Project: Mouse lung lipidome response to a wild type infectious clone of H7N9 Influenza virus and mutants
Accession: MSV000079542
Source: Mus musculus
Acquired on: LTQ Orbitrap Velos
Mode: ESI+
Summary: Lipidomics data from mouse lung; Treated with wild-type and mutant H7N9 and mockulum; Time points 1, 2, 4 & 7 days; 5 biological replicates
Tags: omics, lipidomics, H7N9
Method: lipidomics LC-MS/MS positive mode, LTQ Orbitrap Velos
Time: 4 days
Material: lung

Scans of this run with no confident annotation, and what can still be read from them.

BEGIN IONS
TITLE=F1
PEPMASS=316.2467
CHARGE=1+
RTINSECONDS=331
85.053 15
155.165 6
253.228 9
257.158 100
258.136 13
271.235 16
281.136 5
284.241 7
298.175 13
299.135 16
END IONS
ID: Composition C17H34NO4+; not identified further. A better scan would help confirm this. Much of the strong signal is not assigned to this ion.

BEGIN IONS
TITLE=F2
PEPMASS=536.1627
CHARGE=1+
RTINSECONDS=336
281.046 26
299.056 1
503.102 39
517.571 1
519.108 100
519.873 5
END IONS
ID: Likely siloxane background ion. A better scan would help confirm this. (p = 0.93)

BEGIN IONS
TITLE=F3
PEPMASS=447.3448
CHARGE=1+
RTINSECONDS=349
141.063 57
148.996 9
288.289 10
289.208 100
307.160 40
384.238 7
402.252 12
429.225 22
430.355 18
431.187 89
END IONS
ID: Best ion formula, uncertain: C28H47O4+. A better scan would help confirm this. Much of the strong signal is not assigned to this ion.

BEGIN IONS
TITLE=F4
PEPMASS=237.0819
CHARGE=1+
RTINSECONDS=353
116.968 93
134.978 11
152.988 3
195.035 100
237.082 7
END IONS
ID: Likely calcium adduct ion: CaC8H21O3S+. (p = 0.93)

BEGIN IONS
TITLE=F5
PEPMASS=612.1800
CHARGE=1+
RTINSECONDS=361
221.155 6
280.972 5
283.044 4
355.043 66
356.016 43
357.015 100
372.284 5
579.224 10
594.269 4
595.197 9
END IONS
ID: Likely siloxane background ion. A better scan would help confirm this. (p = 0.93)

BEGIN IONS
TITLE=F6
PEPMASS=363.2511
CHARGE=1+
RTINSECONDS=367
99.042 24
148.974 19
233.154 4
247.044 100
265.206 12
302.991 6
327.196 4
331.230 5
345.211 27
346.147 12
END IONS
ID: Best ion formula, uncertain: C22H35O4+. A better scan would help confirm this. Much of the strong signal is not assigned to this ion.

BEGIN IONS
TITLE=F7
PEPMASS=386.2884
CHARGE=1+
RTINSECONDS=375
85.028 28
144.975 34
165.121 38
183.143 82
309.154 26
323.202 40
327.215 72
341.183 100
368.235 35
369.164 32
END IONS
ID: Best ion formula, uncertain: C21H40NO5+. A better scan would help confirm this. Much of the strong signal is not assigned to this ion.

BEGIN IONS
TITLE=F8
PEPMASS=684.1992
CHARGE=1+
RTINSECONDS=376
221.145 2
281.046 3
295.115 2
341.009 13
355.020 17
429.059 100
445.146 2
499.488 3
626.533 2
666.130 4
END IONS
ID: Likely siloxane background ion. A better scan would help confirm this. (p = 0.93)

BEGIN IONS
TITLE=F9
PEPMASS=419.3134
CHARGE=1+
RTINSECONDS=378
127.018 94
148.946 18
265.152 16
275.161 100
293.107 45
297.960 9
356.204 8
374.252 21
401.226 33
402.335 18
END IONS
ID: Best ion formula, uncertain: C26H43O4+.

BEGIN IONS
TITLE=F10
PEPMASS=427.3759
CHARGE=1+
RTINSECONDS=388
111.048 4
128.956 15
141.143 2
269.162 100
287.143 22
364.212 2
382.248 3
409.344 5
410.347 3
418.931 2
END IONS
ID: Composition C26H51O4+; not identified further. A better scan would help confirm this. Much of the strong signal is not assigned to this ion.

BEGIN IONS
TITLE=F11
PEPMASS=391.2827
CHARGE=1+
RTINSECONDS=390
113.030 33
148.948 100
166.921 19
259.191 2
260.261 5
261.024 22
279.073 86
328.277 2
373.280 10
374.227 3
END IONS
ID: Best ion formula, uncertain: C24H39O4+. A better scan would help confirm this. Much of the strong signal is not assigned to this ion.

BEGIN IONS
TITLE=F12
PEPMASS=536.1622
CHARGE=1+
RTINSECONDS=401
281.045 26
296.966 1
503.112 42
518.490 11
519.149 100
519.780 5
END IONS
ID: Likely siloxane background ion. A better scan would help confirm this. (p = 0.93)

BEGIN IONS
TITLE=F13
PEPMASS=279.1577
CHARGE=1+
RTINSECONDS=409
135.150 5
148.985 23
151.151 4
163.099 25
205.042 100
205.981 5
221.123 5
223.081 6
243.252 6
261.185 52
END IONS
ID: Composition C16H23O4+; not identified further. A better scan would help confirm this. Much of the strong signal is not assigned to this ion.

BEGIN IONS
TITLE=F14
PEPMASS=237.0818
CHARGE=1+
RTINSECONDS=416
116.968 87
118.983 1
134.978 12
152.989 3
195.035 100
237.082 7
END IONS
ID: Likely calcium adduct ion: CaC8H21O3S+. (p = 0.93)

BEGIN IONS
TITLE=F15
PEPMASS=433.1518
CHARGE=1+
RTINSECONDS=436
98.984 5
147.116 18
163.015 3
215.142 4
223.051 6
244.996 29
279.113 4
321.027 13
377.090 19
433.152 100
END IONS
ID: Ranked ion formulas (unconfirmed): C19H31O7P2+, score 0.21. Mass differences fit C4H8 to 377.090. Low-mass fragments fit 147.116 C11H15+.

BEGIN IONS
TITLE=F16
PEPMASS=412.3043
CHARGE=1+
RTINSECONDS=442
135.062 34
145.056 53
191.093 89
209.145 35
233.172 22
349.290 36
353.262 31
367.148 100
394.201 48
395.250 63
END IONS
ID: Best ion formula, uncertain: C23H42NO5+. A better scan would help confirm this. Much of the strong signal is not assigned to this ion.

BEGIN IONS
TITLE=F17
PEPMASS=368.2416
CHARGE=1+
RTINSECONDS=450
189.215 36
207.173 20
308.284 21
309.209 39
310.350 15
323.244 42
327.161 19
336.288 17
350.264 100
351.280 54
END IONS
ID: Best ion formula, uncertain: C20H34NO5+. A better scan would help confirm this. Much of the strong signal is not assigned to this ion.

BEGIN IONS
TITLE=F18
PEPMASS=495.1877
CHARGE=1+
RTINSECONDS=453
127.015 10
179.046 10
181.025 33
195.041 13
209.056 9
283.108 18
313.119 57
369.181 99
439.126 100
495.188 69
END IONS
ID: Ranked ion formulas (unconfirmed): C21H37O9P2+, score 0.83. The first would be C21H36O9P2 as [M+H]+. Assuming C21H37O9P2+: main product ions: 439.126 C17H29O9P2+, 369.181 C19H30O5P+, 313.119 C15H22O5P+, 283.108 C14H20O4P+, 209.056 C7H14O5P+, 195.041 C6H12O5P+, 181.025 C5H10O5P+, 179.046 C6H12O4P+, 127.015 C2H8O4P+. Mass differences fit C4H8 to 439.126.

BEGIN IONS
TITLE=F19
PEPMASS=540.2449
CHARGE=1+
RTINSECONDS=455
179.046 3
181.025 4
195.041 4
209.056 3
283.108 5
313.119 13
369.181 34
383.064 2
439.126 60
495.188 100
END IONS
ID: Ranked ion formulas (unconfirmed): C23H44NO9P2+, score 0.44; C28H40NNaO6P+, score 0.16. Mass differences fit C2H7N to 495.188.

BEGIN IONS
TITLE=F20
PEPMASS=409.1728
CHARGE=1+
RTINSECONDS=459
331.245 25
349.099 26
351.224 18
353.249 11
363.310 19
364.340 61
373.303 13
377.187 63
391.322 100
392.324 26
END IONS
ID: Best ion formula, uncertain: C23H25N2O5+. A better scan would help confirm this. Much of the strong signal is not assigned to this ion.

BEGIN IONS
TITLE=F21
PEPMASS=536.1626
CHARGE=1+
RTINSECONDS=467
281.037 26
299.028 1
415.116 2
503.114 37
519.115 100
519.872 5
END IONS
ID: Likely siloxane background ion. A better scan would help confirm this. (p = 0.93)

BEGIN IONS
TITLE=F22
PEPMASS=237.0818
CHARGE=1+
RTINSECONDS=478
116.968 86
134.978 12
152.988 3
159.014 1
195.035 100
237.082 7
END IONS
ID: Likely calcium adduct ion: CaC8H21O3S+. (p = 0.93)

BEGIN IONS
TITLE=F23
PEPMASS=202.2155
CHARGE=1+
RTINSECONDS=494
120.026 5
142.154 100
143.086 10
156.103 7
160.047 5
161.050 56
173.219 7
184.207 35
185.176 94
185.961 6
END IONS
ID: Best ion formula, uncertain: C12H28NO+. Much of the strong signal is not assigned to this ion.

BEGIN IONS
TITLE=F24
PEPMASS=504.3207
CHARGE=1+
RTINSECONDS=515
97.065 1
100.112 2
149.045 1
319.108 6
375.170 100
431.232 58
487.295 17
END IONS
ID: Best ion formula, uncertain: C29H47NO4P+. (p = 0.59).
Annotated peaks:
  m/z 319.108 C17H20O4P+
  m/z 375.170 C21H28O4P+
  m/z 431.232 C25H36O4P+ (loss of C4H11N)
  m/z 487.295 C29H44O4P+ (loss of NH3)
Structure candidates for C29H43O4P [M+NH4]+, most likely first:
  CC(C)(C)c1cc2c(c(C(C)(C)C)c1)OP(=O)(O)Oc1c(cc(C(C)(C)C)cc1C(C)(C)C)C2 (0.29)
  other (0.71)

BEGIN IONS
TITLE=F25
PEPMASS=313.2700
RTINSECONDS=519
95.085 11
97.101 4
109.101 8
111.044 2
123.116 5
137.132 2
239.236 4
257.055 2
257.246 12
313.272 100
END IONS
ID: Probably MG 16:0, C19H38O4, as [M+H-H2O]+. (p = 0.72).
Annotated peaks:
  m/z 95.085 C7H11+
  m/z 97.101 C7H13+
  m/z 109.101 C8H13+
  m/z 111.044 C6H7O2+
  m/z 123.116 C9H15+
  m/z 137.132 C10H17+
  m/z 239.236 C16H31O+ (loss of C3H6O2)
  m/z 257.246 C16H33O2+ (loss of C3H4O)
  m/z 313.272 C19H37O3+ precursor

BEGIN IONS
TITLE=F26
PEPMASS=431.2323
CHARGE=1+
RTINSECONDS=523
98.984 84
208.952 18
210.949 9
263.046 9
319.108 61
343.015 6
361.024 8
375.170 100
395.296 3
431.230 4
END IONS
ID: Ranked ion formulas (unconfirmed): C25H36O4P+, score 0.34. Mass differences fit C4H8 to 375.170.

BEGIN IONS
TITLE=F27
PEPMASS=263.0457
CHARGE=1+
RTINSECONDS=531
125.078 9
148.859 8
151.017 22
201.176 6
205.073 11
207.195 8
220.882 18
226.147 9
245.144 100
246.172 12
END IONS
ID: Best ion formula, uncertain: C13H12O4P+. A better scan would help confirm this. Much of the strong signal is not assigned to this ion.

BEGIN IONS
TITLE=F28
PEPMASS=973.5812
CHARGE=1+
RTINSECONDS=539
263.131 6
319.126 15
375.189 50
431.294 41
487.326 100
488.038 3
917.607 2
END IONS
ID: Best ion formula, uncertain: C58H87O8P2+. Another ion of the same compound would help confirm this.

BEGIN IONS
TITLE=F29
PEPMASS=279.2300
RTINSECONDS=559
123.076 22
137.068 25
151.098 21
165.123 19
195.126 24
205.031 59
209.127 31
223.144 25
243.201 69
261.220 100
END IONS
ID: Composition C18H31O2+; not identified further. Much of the strong signal is not assigned to this ion.

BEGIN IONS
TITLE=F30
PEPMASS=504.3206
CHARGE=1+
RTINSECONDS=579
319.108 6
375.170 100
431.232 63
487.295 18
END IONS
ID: Best ion formula, uncertain: C29H47NO4P+. (p = 0.59).
Annotated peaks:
  m/z 319.108 C17H20O4P+
  m/z 375.170 C21H28O4P+
  m/z 431.232 C25H36O4P+ (loss of C4H11N)
  m/z 487.295 C29H44O4P+ (loss of NH3)
Structure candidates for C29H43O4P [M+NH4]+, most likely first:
  CC(C)(C)c1cc2c(c(C(C)(C)C)c1)OP(=O)(O)Oc1c(cc(C(C)(C)C)cc1C(C)(C)C)C2 (0.39)
  other (0.61)

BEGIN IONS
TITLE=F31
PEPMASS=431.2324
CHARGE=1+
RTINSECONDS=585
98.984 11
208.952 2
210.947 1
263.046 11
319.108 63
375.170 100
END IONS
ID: Ranked ion formulas (unconfirmed): C25H36O4P+, score 0.23. Mass differences fit C4H8 to 375.170.

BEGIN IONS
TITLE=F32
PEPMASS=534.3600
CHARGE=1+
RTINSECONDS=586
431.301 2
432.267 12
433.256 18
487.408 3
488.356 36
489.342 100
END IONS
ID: Ranked ion formulas (unconfirmed): C27H52NO9+, score 0.60. The first would be C27H51NO9 as [M+H]+. Assuming C27H52NO9+: fragments: 489.342 C26H49O8+, 488.356 C26H50NO7+. Mass differences fit CH2O2 to 488.356.

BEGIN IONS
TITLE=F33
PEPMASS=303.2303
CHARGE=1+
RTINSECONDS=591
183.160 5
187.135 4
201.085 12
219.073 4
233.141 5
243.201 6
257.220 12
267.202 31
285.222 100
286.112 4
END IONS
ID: Likely formula C20H30O2 ([M+H]+, ion C20H31O2+).

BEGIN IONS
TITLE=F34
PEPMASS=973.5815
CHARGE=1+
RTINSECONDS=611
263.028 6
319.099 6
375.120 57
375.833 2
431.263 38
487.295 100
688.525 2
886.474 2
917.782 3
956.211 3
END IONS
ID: Best ion formula, uncertain: C58H87O8P2+. Another ion of the same compound would help confirm this. (p = 0.56)
